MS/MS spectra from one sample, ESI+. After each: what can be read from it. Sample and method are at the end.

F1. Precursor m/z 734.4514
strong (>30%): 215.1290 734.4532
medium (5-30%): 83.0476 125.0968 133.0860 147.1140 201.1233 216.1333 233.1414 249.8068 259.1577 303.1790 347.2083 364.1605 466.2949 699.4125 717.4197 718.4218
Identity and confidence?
Best ion formula, uncertain: C33H68NO16+. This scan alone may not settle the call. (p = 0.84). RT 4.0 min.

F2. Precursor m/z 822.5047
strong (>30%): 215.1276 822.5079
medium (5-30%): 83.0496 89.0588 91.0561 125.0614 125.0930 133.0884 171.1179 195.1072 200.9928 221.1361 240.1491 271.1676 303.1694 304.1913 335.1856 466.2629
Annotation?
Best ion formula, uncertain: C37H76NO18+. This scan alone may not settle the call. RT 4.0 min.

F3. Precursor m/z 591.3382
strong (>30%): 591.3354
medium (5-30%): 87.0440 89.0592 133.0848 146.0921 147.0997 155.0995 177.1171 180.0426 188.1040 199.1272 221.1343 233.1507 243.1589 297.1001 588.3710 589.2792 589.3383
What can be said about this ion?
Low-mass fragments fit 146.0921 C5H12N3O2+, 87.0440 C4H7O2+. Formula: undetermined. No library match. RT 4.1 min.

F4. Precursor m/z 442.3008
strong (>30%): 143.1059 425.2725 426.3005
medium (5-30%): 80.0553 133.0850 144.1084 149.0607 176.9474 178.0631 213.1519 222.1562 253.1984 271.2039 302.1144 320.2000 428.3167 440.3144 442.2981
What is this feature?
Ion formula C20H44NO9+; adduct and structure open. This scan alone may not settle the call. RT 4.2 min.

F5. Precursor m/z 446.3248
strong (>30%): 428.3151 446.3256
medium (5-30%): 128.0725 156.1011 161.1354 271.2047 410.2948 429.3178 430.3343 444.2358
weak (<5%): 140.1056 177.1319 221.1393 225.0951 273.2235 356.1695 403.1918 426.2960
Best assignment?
Neutral losses: H2O to 428.3151. Ion formula C27H44NO4+; adduct and structure open. This scan alone may not settle the call. (p = 0.93). RT 4.0 min.

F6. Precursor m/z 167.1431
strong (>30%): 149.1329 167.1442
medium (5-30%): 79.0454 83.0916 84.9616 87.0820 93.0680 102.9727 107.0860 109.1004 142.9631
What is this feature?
Neutral losses: H2O to 149.1329. Likely formula C11H18O ([M+H]+, ion C11H19O+). (p = 0.71). RT 4.1 min.
Chance of each structure: 4,6,7a-trimethyl-3,3a,4,5-tetrahydro-2H-1-benzofuran, CC1=CC2(C)OCCC2C(C)C1 as [M+H]+: 14% | 4a-methyl-2,3,4,5,6,7-hexahydro-1H-naphthalen-2-ol, CC12CCCC=C1CC(O)CC2 as [M+H]+: 6% | 8a-methyl-1,2,3,4,7,8-hexahydronaphthalen-4a-ol, CC12CCC=CC1(O)CCCC2 as [M+H]+: 6% | gamma-Undecalactone, CCCCCCCC1CCC(=O)O1 as [M+H-H2O]+: 5% | none of these: 69%

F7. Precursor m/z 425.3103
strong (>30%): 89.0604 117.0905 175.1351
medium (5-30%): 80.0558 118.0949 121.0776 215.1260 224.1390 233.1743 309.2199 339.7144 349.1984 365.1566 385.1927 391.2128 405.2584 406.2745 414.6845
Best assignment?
Likely PPG (7), CC(O)COC(C)COC(C)COC(C)COC(C)COC(C)COC(C)CO (C21H44O8, [M+H]+). RT 4.1 min.

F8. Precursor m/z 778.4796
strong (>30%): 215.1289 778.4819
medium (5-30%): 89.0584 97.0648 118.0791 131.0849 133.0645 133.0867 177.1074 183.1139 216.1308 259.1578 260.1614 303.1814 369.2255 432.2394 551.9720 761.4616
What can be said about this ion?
Likely formula C35H68O17 ([M+NH4]+, ion C35H72NO17+). This scan alone may not settle the call. (p = 0.91). RT 4.0 min.
Chance of each structure for C35H68O17 [M+NH4]+: O=C(O)CCCCCCCC(=O)OCCOCCOCCOCCOCCOCCOCCOCCOCCOCCOCCOCCOCCO (in silico): 19% | none of these: 81%

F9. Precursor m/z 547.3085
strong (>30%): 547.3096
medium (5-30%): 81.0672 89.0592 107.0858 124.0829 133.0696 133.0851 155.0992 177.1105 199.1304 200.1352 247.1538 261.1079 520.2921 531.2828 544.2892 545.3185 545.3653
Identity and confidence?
Best ion formula, uncertain: C25H48NaO11+. This ion alone may not settle the call. RT 4.1 min.

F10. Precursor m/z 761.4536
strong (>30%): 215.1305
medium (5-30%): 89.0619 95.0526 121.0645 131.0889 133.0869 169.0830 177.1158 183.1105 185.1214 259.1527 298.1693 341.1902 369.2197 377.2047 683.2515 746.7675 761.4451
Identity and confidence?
Ion formula C35H69O17+; adduct and structure open. This scan alone may not settle the call. Much of the strong signal is not assigned to this ion. RT 4.0 min.

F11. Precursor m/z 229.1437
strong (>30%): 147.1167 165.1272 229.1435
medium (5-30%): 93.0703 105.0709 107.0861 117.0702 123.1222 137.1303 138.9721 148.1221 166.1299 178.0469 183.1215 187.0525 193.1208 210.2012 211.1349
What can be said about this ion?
Neutral losses: CH2O2 + H2O to 165.1272. Likely formula C12H20O4 ([M+H]+, ion C12H21O4+). (p = 0.78). RT 4.0 min.

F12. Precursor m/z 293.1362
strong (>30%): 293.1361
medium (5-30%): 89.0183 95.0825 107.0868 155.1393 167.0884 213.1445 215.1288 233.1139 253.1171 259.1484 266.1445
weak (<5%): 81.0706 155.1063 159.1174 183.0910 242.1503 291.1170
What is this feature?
Best ion formula, uncertain: C14H22NaO5+. RT 4.2 min.

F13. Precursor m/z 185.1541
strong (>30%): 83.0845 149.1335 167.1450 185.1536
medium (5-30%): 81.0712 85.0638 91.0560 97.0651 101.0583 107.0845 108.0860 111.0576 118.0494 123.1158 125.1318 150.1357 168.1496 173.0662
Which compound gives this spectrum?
Neutral losses: 2 H2O to 149.1335. [M+H]+ of C11H20O2; a weak lead is gamma-Undecalactone, CCCCCCCC1CCC(=O)O1 or something close to it. RT 4.1 min.

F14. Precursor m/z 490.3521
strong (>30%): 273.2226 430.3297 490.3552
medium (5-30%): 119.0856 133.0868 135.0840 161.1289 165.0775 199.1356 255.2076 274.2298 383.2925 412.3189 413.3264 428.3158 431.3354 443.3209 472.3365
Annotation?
Best ion formula, uncertain: C29H48NO5+. RT 4.2 min.

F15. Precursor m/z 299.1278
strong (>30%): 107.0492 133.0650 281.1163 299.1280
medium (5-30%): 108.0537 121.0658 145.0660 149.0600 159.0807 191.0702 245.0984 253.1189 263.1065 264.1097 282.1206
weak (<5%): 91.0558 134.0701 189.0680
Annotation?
Neutral losses: H2O to 281.1163, 2 H2O to 263.1065. Likely Enterolactone, O=C1OCC(Cc2cccc(O)c2)C1Cc1cccc(O)c1 (C18H18O4, [M+H]+). (p = 0.87). RT 3.9 min.
Chance of each structure for C18H18O4 [M+H]+: Enterolactone, O=C1OCC(Cc2cccc(O)c2)C1Cc1cccc(O)c1: 87% | none of these: 13%

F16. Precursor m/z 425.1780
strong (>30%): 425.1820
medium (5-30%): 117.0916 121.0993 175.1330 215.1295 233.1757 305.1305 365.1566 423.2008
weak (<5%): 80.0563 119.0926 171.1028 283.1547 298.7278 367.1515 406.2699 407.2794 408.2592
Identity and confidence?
Neutral losses: C2H4O2 to 365.1566. Low-mass fragments fit 117.0916 C6H13O2+. Formula: undetermined. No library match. RT 4.1 min.

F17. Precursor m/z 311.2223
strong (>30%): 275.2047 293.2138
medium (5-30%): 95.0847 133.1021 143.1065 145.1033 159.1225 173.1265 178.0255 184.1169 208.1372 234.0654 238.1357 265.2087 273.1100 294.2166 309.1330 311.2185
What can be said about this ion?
Likely formula C18H30O4 ([M+H]+, ion C18H31O4+). RT 4.0 min.

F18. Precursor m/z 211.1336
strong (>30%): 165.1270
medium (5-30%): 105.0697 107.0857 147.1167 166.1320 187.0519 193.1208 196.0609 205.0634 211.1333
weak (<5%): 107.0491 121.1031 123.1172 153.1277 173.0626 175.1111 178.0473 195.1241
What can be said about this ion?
Neutral losses: CH2O2 + H2O to 147.1167. Likely formula C12H18O3 ([M+H]+, ion C12H19O3+). (p = 0.73). RT 4.0 min.

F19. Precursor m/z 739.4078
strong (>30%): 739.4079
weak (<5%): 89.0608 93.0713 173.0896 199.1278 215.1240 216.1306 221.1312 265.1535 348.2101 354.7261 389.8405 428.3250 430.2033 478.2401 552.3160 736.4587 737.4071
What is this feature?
Ion formula C33H64NaO16+; adduct and structure open. This ion alone may not settle the call. RT 4.0 min.

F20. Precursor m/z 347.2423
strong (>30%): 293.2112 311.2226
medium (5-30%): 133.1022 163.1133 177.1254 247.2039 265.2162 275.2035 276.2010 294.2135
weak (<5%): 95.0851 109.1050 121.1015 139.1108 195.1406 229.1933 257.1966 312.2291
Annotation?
Neutral losses: 2 H2O to 311.2226, 3 H2O to 293.2112. Likely formula C18H34O6 ([M+H]+, ion C18H35O6+). This scan alone may not settle the call. (p = 0.75). RT 4.0 min.
Chance of each structure for C18H34O6 [M+H]+: Phloionic acid, O=C(O)CCCCCCCC(O)C(O)CCCCCCCC(=O)O: 28% | CCCCCC(O)C(O)C1OC1C(O)CCCCCCCC(=O)O: 6% | 13-(2,3-dihydroxycyclopentyl)-6,7-dihydroxytridecanoic acid, O=C(O)CCCCC(O)C(O)CCCCCCC1CCC(O)C1O: 5% | none of these: 61%

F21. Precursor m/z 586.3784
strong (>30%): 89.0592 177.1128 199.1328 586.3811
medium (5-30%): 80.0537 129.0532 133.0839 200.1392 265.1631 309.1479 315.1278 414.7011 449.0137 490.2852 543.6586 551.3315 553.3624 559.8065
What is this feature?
Likely formula C27H52O12 ([M+NH4]+, ion C27H56NO12+). This scan alone may not settle the call. (p = 0.71). RT 4.1 min.

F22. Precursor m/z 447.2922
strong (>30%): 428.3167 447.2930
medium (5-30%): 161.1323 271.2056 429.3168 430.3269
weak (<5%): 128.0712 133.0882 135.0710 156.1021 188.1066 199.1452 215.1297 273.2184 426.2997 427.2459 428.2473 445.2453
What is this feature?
Best ion formula, uncertain: C21H44NaO8+. This ion alone may not settle the call. RT 4.1 min.

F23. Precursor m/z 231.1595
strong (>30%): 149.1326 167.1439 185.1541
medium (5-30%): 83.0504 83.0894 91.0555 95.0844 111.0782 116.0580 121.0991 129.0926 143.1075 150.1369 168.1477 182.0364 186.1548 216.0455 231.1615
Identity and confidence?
Neutral losses: CH2O2 to 185.1541, CH2O2 + H2O to 167.1439. Likely formula C12H22O4 ([M+H]+, ion C12H23O4+). This scan alone may not settle the call. (p = 0.93). RT 4.1 min.

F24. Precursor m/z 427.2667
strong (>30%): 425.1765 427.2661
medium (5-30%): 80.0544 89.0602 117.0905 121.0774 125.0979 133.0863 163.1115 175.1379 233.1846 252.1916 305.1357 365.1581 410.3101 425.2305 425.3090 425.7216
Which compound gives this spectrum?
Low-mass fragments fit 133.0863 C6H13O3+, 89.0602 C4H9O2+. Formula: undetermined. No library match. RT 4.1 min.

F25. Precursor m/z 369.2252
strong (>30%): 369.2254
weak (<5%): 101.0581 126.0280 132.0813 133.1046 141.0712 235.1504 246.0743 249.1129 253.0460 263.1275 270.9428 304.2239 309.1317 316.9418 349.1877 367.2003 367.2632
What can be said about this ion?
Ion formula C18H34NaO6+; adduct and structure open. This ion alone may not settle the call. RT 4.0 min.

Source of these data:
Organism: Homo sapiens
Instrument: maXis impact HD
Method: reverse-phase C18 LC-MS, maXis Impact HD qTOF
Extract: 90% ethanol-water
Material: stool (fecal swab)
Title: American Gut Phase 1 - Metabolomics
Keywords: human, stool, fecal, metabolome
